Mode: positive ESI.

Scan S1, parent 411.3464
strong (>30%): 57.0707 [C4H9+] 95.0859 [C7H11+] 411.3463 [C25H47O4+ precursor]
medium (5-30%): 71.0861 [C5H11+] 81.0704 [C6H9+] 83.0861 [C6H11+] 85.1017 [C6H13+] 97.1015 [C7H13+] 109.1015 [C8H13+] 123.1173 [C9H15+]
Result: Ion formula probably C25H47O4+. Observed at 55 s.

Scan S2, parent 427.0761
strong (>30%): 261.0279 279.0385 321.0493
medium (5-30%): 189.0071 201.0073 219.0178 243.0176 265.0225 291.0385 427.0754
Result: Candidate ion formulas, none certain: C11H25O13P2+, score 0.16; C16H21NaO10P+, score 0.15. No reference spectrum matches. Observed at 113 s.

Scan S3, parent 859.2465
strong (>30%): 245.0807 [C14H13O4+] 407.1122 [C23H19O7+]
medium (5-30%): 139.0399 [C7H7O3+] 163.0391 [C9H7O3+] 244.0734 291.0863 [C15H15O6+] 389.1014 [C23H17O6+] 393.0966 [C22H17O7+] 405.0941 527.1368
Result: Ion formula probably C44H43O18+. Observed at 124 s.

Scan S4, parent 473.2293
strong (>30%): 311.1752 [C19H23N2O2+]
medium (5-30%): 105.0337 [C7H5O+] 176.1071 [C11H14NO+] 190.1229 [C12H16NO+] 473.2288 [C25H33N2O7+ precursor]
Result: Ion formula probably C25H33N2O7+. Observed at 123 s.

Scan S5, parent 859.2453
strong (>30%): 245.0808 [C14H13O4+] 407.1121 [C23H19O7+]
medium (5-30%): 139.0391 [C7H7O3+] 151.0390 [C8H7O3+] 163.0391 [C9H7O3+] 244.0734 285.0766 [C16H13O5+] 389.1016 [C23H17O6+] 393.0948 [C22H17O7+] 527.1367 [C30H23O9+]
Result: Ion formula probably C44H43O18+. Observed at 120 s.

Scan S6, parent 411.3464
strong (>30%): 57.0707 [C4H9+] 95.0860 [C7H11+] 411.3472 [C25H47O4+ precursor]
medium (5-30%): 69.0706 [C5H9+] 71.0862 [C5H11+] 81.0705 [C6H9+] 83.0862 [C6H11+] 85.1018 [C6H13+] 97.1017 [C7H13+] 109.1016 [C8H13+]
Result: Likely formula C25H48O5 ([M+H-H2O]+, ion C25H47O4+). Likely class: Glycerolipids. Observed at 56 s.

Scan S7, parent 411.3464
strong (>30%): 57.0707 [C4H9+] 411.3470 [C25H47O4+ precursor]
medium (5-30%): 71.0861 [C5H11+] 81.0704 [C6H9+] 83.0862 [C6H11+] 85.1016 [C6H13+] 95.0860 [C7H11+] 97.1017 [C7H13+] 109.1016 [C8H13+] 111.1172 [C8H15+]
Result: Ion formula probably C25H47O4+. Observed at 57 s.

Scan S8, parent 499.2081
strong (>30%): 266.1173 [C17H16NO2+] 278.1176 [C18H16NO2+] 470.1809 [C25H28NO8+ (loss of CH3N)] 482.1811 [C26H28NO8+ (loss of NH3)]
medium (5-30%): 127.0388 [C6H7O3+] 160.0751 [C10H10NO+] 174.0918 [C11H12NO+] 295.1441 [C18H19N2O2+]
weak (<5%): 107.0494 [C7H7O+]
Result: Ion formula probably C26H31N2O8+. This ion alone may not settle the call. Observed at 118 s.

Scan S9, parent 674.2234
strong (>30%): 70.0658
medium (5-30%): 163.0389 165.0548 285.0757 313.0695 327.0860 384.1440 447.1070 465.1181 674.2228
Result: Fragments with one fitting formula: 70.0658 C4H8N+. Often a marker: 70.0658 (proline immonium); isomers are possible. Candidate ion formulas, none certain: C36H36NO12+, score 0.13. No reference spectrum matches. Observed at 117 s.

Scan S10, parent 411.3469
strong (>30%): 95.0861 [C7H11+] 411.3470 [C25H47O4+ precursor]
medium (5-30%): 57.0707 [C4H9+] 71.0862 [C5H11+] 81.0704 [C6H9+] 83.0861 [C6H11+] 85.1018 [C6H13+] 97.1017 [C7H13+] 109.1012 [C8H13+] 123.1169 [C9H15+]
Result: Ion formula probably C25H47O4+. Observed at 59 s.

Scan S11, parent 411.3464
strong (>30%): 95.0859 [C7H11+] 411.3468 [C25H47O4+ precursor]
medium (5-30%): 57.0707 [C4H9+] 71.0863 [C5H11+] 81.0705 [C6H9+] 83.0860 [C6H11+] 85.1017 [C6H13+] 97.1016 [C7H13+] 109.1017 [C8H13+] 111.1171 [C8H15+]
Result: Likely formula C25H48O5 ([M+H-H2O]+, ion C25H47O4+). Likely class: Glycerolipids. Observed at 58 s.

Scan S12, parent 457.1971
strong (>30%): 278.1177 [C18H16NO2+] 440.1708 [C24H26NO7+ (loss of NH3)]
medium (5-30%): 172.0754 [C11H10NO+] 174.0912 [C11H12NO+] 266.1176 [C17H16NO2+] 278.0876 295.1445 [C18H19N2O2+] 428.1679
weak (<5%): 160.0764 [C10H10NO+] 177.9604
Result: Likely formula C24H28N2O7 ([M+H]+, ion C24H29N2O7+). Observed at 119 s.
Ranked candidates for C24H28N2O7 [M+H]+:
  19% COc1ccc2[nH]c3c(c2c1)CCNC3c1ccc(OC2OC(CO)C(O)C(O)C2O)cc1 (in silico)
  81% not listed

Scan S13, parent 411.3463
strong (>30%): 95.0861 [C7H11+] 411.3473 [C25H47O4+ precursor]
medium (5-30%): 57.0707 [C4H9+] 71.0862 [C5H11+] 81.0704 [C6H9+] 83.0861 [C6H11+] 85.1017 [C6H13+] 97.1016 [C7H13+] 109.1013 [C8H13+] 111.1172 [C8H15+]
Result: Ion formula probably C25H47O4+. Observed at 57 s.

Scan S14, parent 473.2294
strong (>30%): 311.1753 [C19H23N2O2+]
medium (5-30%): 105.0339 [C7H5O+] 176.1071 [C11H14NO+] 190.1227 [C12H16NO+] 473.2293 [C25H33N2O7+ precursor]
Result: Ion formula probably C25H33N2O7+. Observed at 124 s.

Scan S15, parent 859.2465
strong (>30%): 245.0807 [C14H13O4+] 407.1105 [C23H19O7+]
medium (5-30%): 139.0389 [C7H7O3+] 151.0392 [C8H7O3+] 163.0390 [C9H7O3+] 285.0747 [C16H13O5+] 337.7284 389.1014 [C23H17O6+] 393.0989 [C22H17O7+] 745.9118
Result: Ion formula probably C44H43O18+. Observed at 122 s.

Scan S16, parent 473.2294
strong (>30%): 311.1754 [C19H23N2O2+]
medium (5-30%): 105.0338 [C7H5O+] 176.1071 [C11H14NO+] 190.1229 [C12H16NO+] 473.2290 [C25H33N2O7+ precursor]
Result: Ion formula probably C25H33N2O7+. Observed at 124 s.

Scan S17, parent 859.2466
strong (>30%): 245.0807 [C14H13O4+] 407.1109 [C23H19O7+]
medium (5-30%): 139.0395 [C7H7O3+] 163.0390 [C9H7O3+] 244.0729 [C14H12O4+•] 337.6918 337.7276 365.1031 [C21H17O6+] 393.0966 [C22H17O7+] 527.1421 [C23H27O14+]
Result: Ion formula probably C44H43O18+. Observed at 124 s.

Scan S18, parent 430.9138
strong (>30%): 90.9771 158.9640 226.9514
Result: Likely inorganic or metal-containing ion. Observed at 107 s.

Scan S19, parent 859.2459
strong (>30%): 245.0805 [C14H13O4+]
medium (5-30%): 151.0390 [C8H7O3+] 163.0396 [C9H7O3+] 244.0726 337.7097 337.7453 389.1014 [C23H17O6+] 393.0960 [C22H17O7+] 407.1122 [C23H19O7+] 527.1423 [C23H27O14+]
Result: Ion formula probably C44H43O18+. Observed at 121 s.

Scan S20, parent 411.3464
strong (>30%): 57.0707 [C4H9+] 95.0860 [C7H11+] 411.3472 [C25H47O4+ precursor]
medium (5-30%): 69.0706 [C5H9+] 71.0862 [C5H11+] 81.0705 [C6H9+] 83.0861 [C6H11+] 85.1017 [C6H13+] 97.1017 [C7H13+] 109.1015 [C8H13+]
Result: Ion formula probably C25H47O4+. Observed at 60 s.

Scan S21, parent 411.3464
strong (>30%): 57.0707 [C4H9+] 95.0860 [C7H11+] 411.3472 [C25H47O4+ precursor]
medium (5-30%): 71.0862 [C5H11+] 81.0704 [C6H9+] 83.0862 [C6H11+] 85.1017 [C6H13+] 97.1017 [C7H13+] 109.1015 [C8H13+] 123.1173 [C9H15+]
Result: Ion formula probably C25H47O4+. Observed at 58 s.

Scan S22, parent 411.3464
strong (>30%): 57.0707 [C4H9+] 71.0862 [C5H11+] 95.0860 [C7H11+] 411.3472 [C25H47O4+ precursor]
medium (5-30%): 81.0705 [C6H9+] 83.0862 [C6H11+] 85.1017 [C6H13+] 97.1013 [C7H13+] 109.1016 [C8H13+] 123.1168 [C9H15+]
Result: Ion formula probably C25H47O4+. Observed at 60 s.

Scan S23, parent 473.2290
strong (>30%): 311.1751 [C19H23N2O2+]
medium (5-30%): 105.0339 [C7H5O+] 176.1069 [C11H14NO+] 190.1226 [C12H16NO+] 473.2297 [C25H33N2O7+ precursor]
Result: Ion formula probably C25H33N2O7+. Observed at 122 s.

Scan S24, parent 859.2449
strong (>30%): 245.0808 [C14H13O4+] 407.1118 [C23H19O7+]
medium (5-30%): 139.0390 [C7H7O3+] 151.0390 [C8H7O3+] 163.0390 [C9H7O3+] 244.0728 [C14H12O4+•] 285.0747 [C16H13O5+] 389.1016 [C23H17O6+] 393.0948 527.1375
Result: Ion formula probably C44H43O18+. Observed at 119 s.

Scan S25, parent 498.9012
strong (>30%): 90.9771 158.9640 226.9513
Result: Probably not a sample metabolite as such: salt cluster ion, C7H3O10F6Na6+. Observed at 107 s.

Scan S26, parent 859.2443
strong (>30%): 245.0807 [C14H13O4+] 407.1118 [C23H19O7+]
medium (5-30%): 139.0386 [C7H7O3+] 151.0388 [C8H7O3+] 163.0392 [C9H7O3+] 244.0729 [C14H12O4+•] 285.0749 [C16H13O5+] 365.1024 [C21H17O6+] 389.1025 [C23H17O6+] 527.1379 [C23H27O14+]
Result: Ion formula probably C44H43O18+. Observed at 118 s.

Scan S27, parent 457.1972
strong (>30%): 266.1175 [C17H16NO2+] 278.1175 [C18H16NO2+] 440.1706 [C24H26NO7+ (loss of NH3)]
medium (5-30%): 160.0754 [C10H10NO+] 172.0756 [C11H10NO+] 174.0914 [C11H12NO+] 295.1440 [C18H19N2O2+] 428.1694 [C23H26NO7+ (loss of CH3N)] 457.1907
Result: Likely formula C24H28N2O7 ([M+H]+, ion C24H29N2O7+). Observed at 117 s.
Ranked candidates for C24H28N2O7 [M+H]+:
  19% COc1ccc2[nH]c3c(c2c1)CCNC3c1ccc(OC2OC(CO)C(O)C(O)C2O)cc1 (in silico)
  81% not listed

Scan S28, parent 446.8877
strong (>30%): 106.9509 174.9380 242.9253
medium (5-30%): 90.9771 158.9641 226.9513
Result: Likely inorganic or metal-containing ion. Observed at 108 s.

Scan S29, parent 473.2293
strong (>30%): 311.1753 [C19H23N2O2+]
medium (5-30%): 105.0338 [C7H5O+] 176.1071 [C11H14NO+] 190.1227 [C12H16NO+] 473.2287 [C25H33N2O7+ precursor]
Result: Ion formula probably C25H33N2O7+. Observed at 122 s.

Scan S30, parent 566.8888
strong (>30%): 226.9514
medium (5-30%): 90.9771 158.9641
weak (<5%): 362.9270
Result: Likely inorganic or metal-containing ion. Observed at 107 s.

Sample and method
Organism: Illicium verum
Instrument: Orbitrap Fusion
Run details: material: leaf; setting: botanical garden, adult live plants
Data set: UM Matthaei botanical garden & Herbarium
